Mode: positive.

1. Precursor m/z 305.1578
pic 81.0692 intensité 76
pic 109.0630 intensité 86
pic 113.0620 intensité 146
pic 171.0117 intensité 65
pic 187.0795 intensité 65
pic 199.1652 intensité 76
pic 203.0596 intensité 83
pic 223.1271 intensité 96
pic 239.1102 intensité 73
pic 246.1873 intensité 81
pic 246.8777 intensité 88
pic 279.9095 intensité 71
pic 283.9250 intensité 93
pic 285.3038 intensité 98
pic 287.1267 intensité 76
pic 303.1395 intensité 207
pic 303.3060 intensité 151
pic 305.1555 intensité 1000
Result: Fragments with one fitting formula: 81.0692 C6H9+. tR 5.4 min.

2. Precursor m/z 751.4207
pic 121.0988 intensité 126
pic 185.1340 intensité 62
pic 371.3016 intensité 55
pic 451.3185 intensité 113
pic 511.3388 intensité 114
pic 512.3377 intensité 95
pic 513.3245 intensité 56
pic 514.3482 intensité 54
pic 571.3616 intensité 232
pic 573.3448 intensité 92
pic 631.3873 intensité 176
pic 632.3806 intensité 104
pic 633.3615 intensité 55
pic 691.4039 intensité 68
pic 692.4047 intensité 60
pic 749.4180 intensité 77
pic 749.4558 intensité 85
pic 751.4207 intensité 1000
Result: Unknown. tR 5.1 min.

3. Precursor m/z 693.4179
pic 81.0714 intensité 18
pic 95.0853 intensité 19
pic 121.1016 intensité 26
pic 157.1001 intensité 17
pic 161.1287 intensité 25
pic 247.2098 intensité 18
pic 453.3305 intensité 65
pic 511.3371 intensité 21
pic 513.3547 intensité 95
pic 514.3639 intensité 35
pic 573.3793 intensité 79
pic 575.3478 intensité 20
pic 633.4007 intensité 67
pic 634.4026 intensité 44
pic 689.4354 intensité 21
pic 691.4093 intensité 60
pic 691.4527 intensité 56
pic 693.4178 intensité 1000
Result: Tentative composition C36H62NaO11+. tR 5.6 min.

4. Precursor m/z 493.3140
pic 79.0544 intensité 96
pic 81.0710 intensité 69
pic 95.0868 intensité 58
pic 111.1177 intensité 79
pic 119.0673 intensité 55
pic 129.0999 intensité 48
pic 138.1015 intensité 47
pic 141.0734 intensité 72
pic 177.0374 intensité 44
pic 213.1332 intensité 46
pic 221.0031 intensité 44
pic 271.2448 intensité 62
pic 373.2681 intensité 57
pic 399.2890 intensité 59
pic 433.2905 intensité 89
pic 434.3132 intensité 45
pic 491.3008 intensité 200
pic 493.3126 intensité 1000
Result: Tentative composition C26H46NaO7+. tR 5.6 min.

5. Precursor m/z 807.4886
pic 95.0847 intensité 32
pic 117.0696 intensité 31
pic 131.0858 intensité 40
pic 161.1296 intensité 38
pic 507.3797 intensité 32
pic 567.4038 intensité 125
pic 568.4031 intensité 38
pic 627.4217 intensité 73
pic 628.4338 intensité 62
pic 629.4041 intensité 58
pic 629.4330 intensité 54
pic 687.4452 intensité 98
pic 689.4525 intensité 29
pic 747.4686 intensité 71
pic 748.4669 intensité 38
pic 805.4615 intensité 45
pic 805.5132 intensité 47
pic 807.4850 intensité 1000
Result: Precursor loses C2H4O2 to 747.4686, C6H12O6 to 627.4217. Fragments with one fitting formula: 131.0858 C10H11+, 117.0696 C9H9+, 95.0847 C7H11+. tR 6.0 min.

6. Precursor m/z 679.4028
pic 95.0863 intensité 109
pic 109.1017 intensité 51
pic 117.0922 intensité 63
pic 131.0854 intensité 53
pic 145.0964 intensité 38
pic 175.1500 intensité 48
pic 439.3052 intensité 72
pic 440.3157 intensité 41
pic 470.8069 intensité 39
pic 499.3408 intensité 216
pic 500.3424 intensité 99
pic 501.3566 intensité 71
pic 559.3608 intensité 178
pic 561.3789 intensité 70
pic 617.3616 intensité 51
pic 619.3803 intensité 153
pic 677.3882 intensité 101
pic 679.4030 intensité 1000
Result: Tentative composition C37H59O11+. This scan alone may not settle the call. tR 5.4 min.

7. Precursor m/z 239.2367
pic 81.0719 intensité 535
pic 83.0877 intensité 95
pic 85.0642 intensité 180 C5H9O+ (C11H22 lost)
pic 89.0589 intensité 335
pic 95.0848 intensité 1000 C7H11+ (C9H20O lost)
pic 109.1017 intensité 500 C8H13+ (C8H18O lost)
pic 121.1011 intensité 175 C9H13+ (C7H18O lost)
pic 126.9732 intensité 115
pic 148.1177 intensité 225
pic 179.0903 intensité 55
pic 179.1795 intensité 225 C13H23+ (C3H8O lost)
pic 180.0969 intensité 125
pic 198.1209 intensité 135
pic 205.1963 intensité 115
Result: Likely formula C16H30O ([M+H]+, ion C16H31O+). Confidence 0.81. tR 5.9 min.
Structure candidates for C16H30O [M+H]+, most likely first: Muscone, CC1CCCCCCCCCCCCC(=O)C1 (35%); something else (65%)

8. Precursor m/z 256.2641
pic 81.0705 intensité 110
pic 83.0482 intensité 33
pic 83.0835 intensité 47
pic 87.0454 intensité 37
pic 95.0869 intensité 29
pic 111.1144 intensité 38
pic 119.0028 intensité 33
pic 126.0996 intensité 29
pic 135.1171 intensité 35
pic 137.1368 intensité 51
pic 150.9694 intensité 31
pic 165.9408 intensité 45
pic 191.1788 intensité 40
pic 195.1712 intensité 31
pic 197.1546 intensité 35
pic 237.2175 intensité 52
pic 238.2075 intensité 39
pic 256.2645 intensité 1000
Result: Tentative composition C16H34NO+. This scan alone may not settle the call. tR 6.0 min.

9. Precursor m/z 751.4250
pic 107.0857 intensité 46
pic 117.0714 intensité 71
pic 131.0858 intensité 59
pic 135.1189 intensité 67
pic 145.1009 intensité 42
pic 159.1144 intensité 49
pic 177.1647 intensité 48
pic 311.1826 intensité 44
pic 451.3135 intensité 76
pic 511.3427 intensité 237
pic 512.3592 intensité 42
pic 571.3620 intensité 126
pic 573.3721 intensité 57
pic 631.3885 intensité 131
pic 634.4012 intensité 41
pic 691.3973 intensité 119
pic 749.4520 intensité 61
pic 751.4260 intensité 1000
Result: Precursor loses C6H12O6 to 571.3620. Fragments with one fitting formula: 145.1009 C11H13+, 131.0858 C10H11+, 107.0857 C8H11+. tR 5.5 min.

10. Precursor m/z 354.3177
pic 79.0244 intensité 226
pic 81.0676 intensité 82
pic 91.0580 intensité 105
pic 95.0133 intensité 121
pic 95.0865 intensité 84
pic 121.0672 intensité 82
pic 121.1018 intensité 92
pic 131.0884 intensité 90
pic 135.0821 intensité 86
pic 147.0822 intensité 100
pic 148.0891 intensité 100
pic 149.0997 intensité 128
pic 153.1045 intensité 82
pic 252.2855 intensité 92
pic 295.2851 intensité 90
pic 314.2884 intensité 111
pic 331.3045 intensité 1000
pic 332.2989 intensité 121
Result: Fragments with one fitting formula: 121.1018 C9H13+, 95.0865 C7H11+, 95.0133 C5H3O2+. tR 5.3 min.

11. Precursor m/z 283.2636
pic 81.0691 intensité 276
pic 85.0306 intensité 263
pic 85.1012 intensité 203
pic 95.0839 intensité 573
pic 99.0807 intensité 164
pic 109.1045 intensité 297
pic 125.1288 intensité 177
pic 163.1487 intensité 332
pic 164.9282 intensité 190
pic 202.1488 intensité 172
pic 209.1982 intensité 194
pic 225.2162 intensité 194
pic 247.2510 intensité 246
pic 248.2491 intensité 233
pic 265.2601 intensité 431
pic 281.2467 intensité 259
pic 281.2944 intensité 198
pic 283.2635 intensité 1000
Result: Tentative composition C18H35O2+. Some main peaks are unassigned, so the spectrum may be mixed. tR 5.9 min.

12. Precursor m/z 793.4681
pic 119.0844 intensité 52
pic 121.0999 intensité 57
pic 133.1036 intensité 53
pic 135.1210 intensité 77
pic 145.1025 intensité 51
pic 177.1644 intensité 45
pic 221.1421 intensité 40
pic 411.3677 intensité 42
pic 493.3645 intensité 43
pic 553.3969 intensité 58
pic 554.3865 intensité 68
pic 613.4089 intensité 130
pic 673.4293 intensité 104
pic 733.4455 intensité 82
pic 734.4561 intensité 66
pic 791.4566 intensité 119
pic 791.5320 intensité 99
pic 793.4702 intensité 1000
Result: Precursor loses C2H4O2 to 733.4455. tR 5.8 min.

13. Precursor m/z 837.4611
pic 119.0864 intensité 113 C9H11+
pic 145.1014 intensité 141 C11H13+
pic 147.1162 intensité 58 C11H15+
pic 395.3285 intensité 64
pic 537.3578 intensité 152 C32H50NaO5+
pic 539.3336 intensité 62 C31H48NaO6+
pic 597.3765 intensité 196 C34H54NaO7+
pic 598.3779 intensité 78
pic 599.3610 intensité 63 C28H55O13+
pic 657.3945 intensité 240 C36H58NaO9+ (C6H12O6 lost)
pic 658.3987 intensité 83
pic 659.3918 intensité 59
pic 717.4211 intensité 171
pic 718.4229 intensité 75
pic 777.4324 intensité 151
pic 778.4440 intensité 63
pic 779.4383 intensité 61
pic 837.4596 intensité 1000 C42H70NaO15+ precursor
Result: Tentative composition C42H70NaO15+. Confidence 0.57. tR 5.1 min.

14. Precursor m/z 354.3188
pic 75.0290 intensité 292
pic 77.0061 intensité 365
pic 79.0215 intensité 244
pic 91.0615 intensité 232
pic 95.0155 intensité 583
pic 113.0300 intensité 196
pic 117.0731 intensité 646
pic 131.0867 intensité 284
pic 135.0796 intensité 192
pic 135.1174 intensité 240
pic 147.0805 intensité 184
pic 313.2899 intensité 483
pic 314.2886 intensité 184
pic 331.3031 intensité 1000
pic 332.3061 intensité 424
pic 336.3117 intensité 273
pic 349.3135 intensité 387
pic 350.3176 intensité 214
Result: Fragments with one fitting formula: 135.1174 C10H15+. tR 5.9 min.

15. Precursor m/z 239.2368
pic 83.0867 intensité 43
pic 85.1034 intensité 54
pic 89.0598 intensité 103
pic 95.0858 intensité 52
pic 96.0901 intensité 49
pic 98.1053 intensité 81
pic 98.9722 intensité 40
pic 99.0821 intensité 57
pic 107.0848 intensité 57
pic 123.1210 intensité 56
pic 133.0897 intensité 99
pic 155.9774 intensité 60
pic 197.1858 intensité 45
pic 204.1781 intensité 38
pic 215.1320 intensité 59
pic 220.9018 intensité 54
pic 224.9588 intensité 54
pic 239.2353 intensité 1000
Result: Tentative composition C16H31O+. tR 5.5 min.

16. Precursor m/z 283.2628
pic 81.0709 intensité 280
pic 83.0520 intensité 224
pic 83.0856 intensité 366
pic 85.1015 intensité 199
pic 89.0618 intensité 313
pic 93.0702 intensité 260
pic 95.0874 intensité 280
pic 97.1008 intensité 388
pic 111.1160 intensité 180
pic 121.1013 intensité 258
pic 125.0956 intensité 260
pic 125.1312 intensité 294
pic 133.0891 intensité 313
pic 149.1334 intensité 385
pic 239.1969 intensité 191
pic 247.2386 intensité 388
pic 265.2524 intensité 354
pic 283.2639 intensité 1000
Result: Composition C18H35O2+; not identified further. tR 5.2 min.

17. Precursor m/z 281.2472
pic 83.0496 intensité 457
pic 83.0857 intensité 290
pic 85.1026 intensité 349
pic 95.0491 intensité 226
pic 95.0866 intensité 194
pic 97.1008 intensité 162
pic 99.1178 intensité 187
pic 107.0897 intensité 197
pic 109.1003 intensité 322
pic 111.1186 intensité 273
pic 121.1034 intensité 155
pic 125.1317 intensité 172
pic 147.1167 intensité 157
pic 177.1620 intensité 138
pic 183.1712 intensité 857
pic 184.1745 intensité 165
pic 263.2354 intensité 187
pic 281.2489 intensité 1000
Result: Composition C18H33O2+; not identified further. This scan alone may not settle the call. tR 5.1 min.

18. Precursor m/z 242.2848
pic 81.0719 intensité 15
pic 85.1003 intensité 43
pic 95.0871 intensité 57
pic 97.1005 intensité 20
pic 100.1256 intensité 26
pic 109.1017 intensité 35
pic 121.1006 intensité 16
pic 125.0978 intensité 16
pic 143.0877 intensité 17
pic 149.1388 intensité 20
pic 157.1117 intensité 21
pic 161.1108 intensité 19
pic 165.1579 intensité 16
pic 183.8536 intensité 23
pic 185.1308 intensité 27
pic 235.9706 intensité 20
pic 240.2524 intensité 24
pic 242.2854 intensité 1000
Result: Tentative composition C16H36N+. tR 5.4 min.

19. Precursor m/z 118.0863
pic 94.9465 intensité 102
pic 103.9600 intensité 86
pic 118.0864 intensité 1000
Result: Tentative composition C5H12NO2+. tR 5.6 min.

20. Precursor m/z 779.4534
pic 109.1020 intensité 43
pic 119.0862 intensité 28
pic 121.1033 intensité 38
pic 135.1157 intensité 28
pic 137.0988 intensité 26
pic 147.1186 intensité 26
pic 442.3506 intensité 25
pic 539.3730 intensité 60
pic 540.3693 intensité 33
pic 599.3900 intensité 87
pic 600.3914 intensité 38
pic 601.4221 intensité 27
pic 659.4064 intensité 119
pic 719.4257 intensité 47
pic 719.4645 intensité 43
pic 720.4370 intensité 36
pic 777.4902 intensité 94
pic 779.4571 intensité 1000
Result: Precursor loses C6H12O6 to 599.3900. Fragments with one fitting formula: 119.0862 C9H11+, 109.1020 C8H13+. tR 5.9 min.

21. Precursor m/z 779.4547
pic 81.0715 intensité 52
pic 133.1042 intensité 79
pic 157.0992 intensité 69
pic 185.1333 intensité 68 C14H17+
pic 479.3501 intensité 61 C30H48NaO3+
pic 539.3694 intensité 166 C32H52NaO5+
pic 541.3502 intensité 70 C31H50NaO6+
pic 599.3897 intensité 187 C34H56NaO7+ (C6H12O6 lost)
pic 600.3780 intensité 54
pic 601.3696 intensité 77 C33H54NaO8+ (C7H14O5 lost)
pic 659.4150 intensité 168
pic 660.4154 intensité 103
pic 661.4059 intensité 95
pic 719.4231 intensité 64
pic 720.4473 intensité 67 C40H64O11+•
pic 721.4376 intensité 79
pic 777.4467 intensité 132
pic 779.4557 intensité 1000 C40H68NaO13+ precursor
Result: Tentative composition C40H68NaO13+. Confidence 0.57. tR 5.5 min.

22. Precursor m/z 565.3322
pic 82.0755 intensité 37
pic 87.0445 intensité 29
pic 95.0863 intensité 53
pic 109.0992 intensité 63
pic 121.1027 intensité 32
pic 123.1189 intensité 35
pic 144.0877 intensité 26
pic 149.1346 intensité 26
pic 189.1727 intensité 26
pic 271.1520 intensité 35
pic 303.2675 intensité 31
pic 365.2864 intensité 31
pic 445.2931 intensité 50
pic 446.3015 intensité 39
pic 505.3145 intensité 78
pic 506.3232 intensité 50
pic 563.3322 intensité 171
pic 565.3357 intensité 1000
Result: Fragments with one fitting formula: 95.0863 C7H11+, 87.0445 C4H7O2+. tR 5.0 min.

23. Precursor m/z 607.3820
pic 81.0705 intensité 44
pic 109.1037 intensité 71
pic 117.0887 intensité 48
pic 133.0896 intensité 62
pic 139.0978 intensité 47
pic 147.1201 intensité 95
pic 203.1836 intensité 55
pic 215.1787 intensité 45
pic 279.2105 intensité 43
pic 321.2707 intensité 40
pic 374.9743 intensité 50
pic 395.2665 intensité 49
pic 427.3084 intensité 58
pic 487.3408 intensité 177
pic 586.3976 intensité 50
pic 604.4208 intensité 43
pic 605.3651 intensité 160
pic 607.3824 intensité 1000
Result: Fragments with one fitting formula: 81.0705 C6H9+. tR 5.6 min.

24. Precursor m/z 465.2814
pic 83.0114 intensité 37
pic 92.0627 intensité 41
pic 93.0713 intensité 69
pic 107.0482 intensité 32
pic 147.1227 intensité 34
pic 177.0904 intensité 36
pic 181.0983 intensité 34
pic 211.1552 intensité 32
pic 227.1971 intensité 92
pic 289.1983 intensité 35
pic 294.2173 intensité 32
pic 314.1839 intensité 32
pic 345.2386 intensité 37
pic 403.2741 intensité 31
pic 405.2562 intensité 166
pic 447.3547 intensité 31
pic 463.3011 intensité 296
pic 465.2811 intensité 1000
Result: Not annotated. tR 5.0 min.

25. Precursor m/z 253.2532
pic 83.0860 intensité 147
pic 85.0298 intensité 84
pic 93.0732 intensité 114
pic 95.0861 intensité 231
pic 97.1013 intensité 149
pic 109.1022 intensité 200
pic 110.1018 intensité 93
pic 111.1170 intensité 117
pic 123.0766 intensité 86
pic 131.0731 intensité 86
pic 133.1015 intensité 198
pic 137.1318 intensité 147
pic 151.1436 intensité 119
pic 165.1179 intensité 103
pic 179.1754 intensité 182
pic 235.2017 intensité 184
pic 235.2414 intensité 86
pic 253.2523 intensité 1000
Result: Composition C17H33O+; not identified further. tR 5.3 min.

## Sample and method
Instrument: maXis
Sample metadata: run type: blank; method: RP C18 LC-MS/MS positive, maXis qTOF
Data set: AMG 500 antibiotics 09222016
Accession: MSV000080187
